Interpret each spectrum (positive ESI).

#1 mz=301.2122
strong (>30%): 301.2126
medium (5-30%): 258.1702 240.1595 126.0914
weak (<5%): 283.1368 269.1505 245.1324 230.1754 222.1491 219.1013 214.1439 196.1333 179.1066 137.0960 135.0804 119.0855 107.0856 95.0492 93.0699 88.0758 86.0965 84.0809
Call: Ion formula probably C15H29N2O4+. (p = 0.60). RT = 3.6 min.
Fragment ions: 84.0809 = C5H10N+ | 86.0965 = C5H12N+ | 88.0758 = C4H10NO+ | 93.0699 = C7H9+ | 95.0492 = C6H7O+ | 107.0856 = C8H11+ (loss of C7H18N2O4) | 119.0855 = C9H11+ (loss of C6H18N2O4) | 126.0914 = C7H12NO+ (loss of C8H17NO3) | 135.0804 = C9H11O+ (loss of C6H18N2O3) | 137.0960 = C9H13O+ (loss of C6H16N2O3) | 196.1333 = C11H18NO2+ (loss of C4H11NO2) | 214.1439 = C11H20NO3+ (loss of C4H9NO) | 222.1491 = C13H20NO2+ (loss of C2H9NO2) | 230.1754 = C12H24NO3+ (loss of C3H5NO) | 240.1595 = C13H22NO3+ (loss of C2H7NO) | 258.1702 = C13H24NO4+ (loss of C2H5N) | 301.2126 = C15H29N2O4+ precursor

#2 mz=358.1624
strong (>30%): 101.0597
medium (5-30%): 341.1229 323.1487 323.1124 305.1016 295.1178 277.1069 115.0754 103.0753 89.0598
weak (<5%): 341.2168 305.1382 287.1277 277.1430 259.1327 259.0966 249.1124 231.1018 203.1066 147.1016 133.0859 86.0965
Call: Small ions: 115.0754 C6H11O2+, 103.0753 C5H11O2+, 101.0597 C5H9O2+, 89.0598 C4H9O2+. Formula candidates: C18H25NNaO5+ (score 0.11, explains 97%). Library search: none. RT = 4.0 min

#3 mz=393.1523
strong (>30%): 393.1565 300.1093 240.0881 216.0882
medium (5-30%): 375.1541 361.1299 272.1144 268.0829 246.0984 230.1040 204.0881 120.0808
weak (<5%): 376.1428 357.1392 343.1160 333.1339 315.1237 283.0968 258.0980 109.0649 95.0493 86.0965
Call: [M+H]+ of C16H20N6O6; best candidate, uncertain: COC(=O)NC(C(=O)OC)C(O)Cc1c(C)nc2n(C)c3nc[nH]c3c(=O)n12. Class: Carboxylic acids and derivatives. (p = 0.64). RT = 3.6 min.
Fragment ions: 120.0808 = C8H10N+ | 204.0881 = C9H10N5O+ (loss of C7H11NO5) | 216.0882 = C10H10N5O+ (loss of C6H11NO5) | 230.1040 = C11H12N5O+ (loss of C5H9NO5) | 240.0881 = C12H10N5O+ (loss of C4H11NO5) | 246.0984 = C11H12N5O2+ (loss of C5H9NO4) | 268.0829 = C13H10N5O2+ (loss of C3H11NO4) | 272.1144 = C13H14N5O2+ (loss of C3H7NO4) | 300.1093 = C14H14N5O3+ (loss of C2H7NO3) | 393.1565 = C16H21N6O6+ precursor
Structure candidates for C16H20N6O6 [M+H]+, most likely first: COC(=O)NC(C(=O)OC)C(O)Cc1c(C)nc2n(C)c3nc[nH]c3c(=O)n12 (64%) | COC(=O)NC(CC(O)c1c(C)nc2n(C)c3nc[nH]c3c(=O)n12)C(=O)OC (in silico) (3%) | other (33%)

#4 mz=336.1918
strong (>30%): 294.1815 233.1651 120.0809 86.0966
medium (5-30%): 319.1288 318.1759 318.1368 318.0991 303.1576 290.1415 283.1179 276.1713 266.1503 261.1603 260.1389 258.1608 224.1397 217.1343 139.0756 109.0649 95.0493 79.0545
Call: Losses from the precursor: C2H2O to 294.1815, C2H4O2 to 276.1713, C2H5NO2 to 261.1603. Formula candidates: C17H26N3O4+ (score 0.61, explains 80%). The first would be C17H25N3O4 as [M+H]+. Under C17H26N3O4+: fragments: 294.1815 C15H24N3O3+, 276.1713 C15H22N3O2+, 266.1503 C13H20N3O3+, 261.1603 C15H21N2O2+, 260.1389 C14H18N3O2+, 258.1608 C15H20N3O+, 233.1651 C14H21N2O+, 224.1397 C11H18N3O2+, 217.1343 C13H17N2O+, 139.0756 C8H11O2+, 120.0809 C8H10N+, 109.0649 C7H9O+, 95.0493 C6H7O+, 86.0966 C5H12N+, 79.0545 C6H7+. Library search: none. RT = 3.5 min

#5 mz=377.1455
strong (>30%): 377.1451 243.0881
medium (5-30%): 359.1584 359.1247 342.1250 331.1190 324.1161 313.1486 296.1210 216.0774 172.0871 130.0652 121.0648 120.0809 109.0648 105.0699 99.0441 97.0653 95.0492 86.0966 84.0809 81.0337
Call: [M+H]+ of C17H20N4O6; best candidate, uncertain: Riboflavin, Cc1cc2nc3c(=O)[nH]c(=O)nc-3n(CC(O)C(O)C(O)CO)c2cc1C. Class: Pteridines and derivatives. (p = 0.61). RT = 3.8 min.
Fragment ions: 81.0337 = C5H5O+ | 84.0809 = C5H10N+ | 86.0966 = C5H12N+ | 95.0492 = C6H7O+ | 97.0653 = C6H9O+ | 99.0441 = C5H7O2+ | 105.0699 = C8H9+ | 109.0648 = C7H9O+ | 120.0809 = C8H10N+ | 121.0648 = C8H9O+ | 130.0652 = C9H8N+ | 172.0871 = C10H10N3+ | 216.0774 = C11H10N3O2+ (loss of C6H11NO4) | 243.0881 = C12H11N4O2+ (loss of C5H10O4) | 377.1451 = C17H21N4O6+ precursor
Structure candidates for C17H20N4O6 [M+H]+, most likely first: Riboflavin, Cc1cc2nc3c(=O)[nH]c(=O)nc-3n(CC(O)C(O)C(O)CO)c2cc1C (61%) | Cc1ccc2c(nc3c(=O)[nH]c(=O)nc-3n2CC(O)C(O)C(O)CO)c1C (7%) | C=c1nc2c(c(=O)[nH]1)=Nc1cc(C)c(O)cc1N2CC(O)C(O)C(O)CO (3%) | other (29%)

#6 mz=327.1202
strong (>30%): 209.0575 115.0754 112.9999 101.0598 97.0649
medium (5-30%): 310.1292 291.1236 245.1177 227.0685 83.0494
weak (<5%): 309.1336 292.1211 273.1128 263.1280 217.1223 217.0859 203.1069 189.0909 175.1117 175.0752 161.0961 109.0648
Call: Small ions: 115.0754 C6H11O2+, 101.0598 C5H9O2+, 97.0649 C6H9O+, 83.0494 C5H7O+. Formula candidates: C17H20NaO5+ (score 0.11, explains 91%). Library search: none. RT = 4.1 min

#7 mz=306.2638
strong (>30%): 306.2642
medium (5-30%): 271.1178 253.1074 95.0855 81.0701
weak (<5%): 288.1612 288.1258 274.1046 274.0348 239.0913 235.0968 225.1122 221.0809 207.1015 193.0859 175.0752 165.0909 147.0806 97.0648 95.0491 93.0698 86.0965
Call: Small ions: 97.0648 C6H9O+, 95.0855 C7H11+, 95.0491 C6H7O+, 93.0698 C7H9+, 86.0965 C5H12N+, 81.0701 C6H9+. No formula scored well. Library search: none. RT = 3.8 min

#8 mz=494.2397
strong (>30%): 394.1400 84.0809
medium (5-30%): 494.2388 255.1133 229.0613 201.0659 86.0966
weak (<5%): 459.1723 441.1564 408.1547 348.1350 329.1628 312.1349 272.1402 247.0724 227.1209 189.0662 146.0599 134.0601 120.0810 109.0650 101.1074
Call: C26H32N5O5+; most likely C26H31N5O5 as [M+H]+. No structure assigned. (p = 0.79). RT = 4.3 min.
Fragment ions: 84.0809 = C5H10N+ | 86.0966 = C5H12N+ | 120.0810 = C8H10N+ | 134.0601 = C8H8NO+ | 201.0659 = C11H9N2O2+ | 229.0613 = C12H9N2O3+ | 255.1133 = C15H15N2O2+ | 312.1349 = C17H18N3O3+ (loss of C9H14N2O2) | 394.1400 = C21H20N3O5+ (loss of C5H12N2) | 494.2388 = C26H32N5O5+ precursor

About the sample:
Source given for the study: environmental samples
Acquired on: Q Exactive
Study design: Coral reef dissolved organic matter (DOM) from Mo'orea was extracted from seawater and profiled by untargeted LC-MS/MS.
Method: Q Exactive LC-MS/MS, PPL extract
Material: seawater DOM (PPL extract)
Setting: coral reef, Mo'orea
Title: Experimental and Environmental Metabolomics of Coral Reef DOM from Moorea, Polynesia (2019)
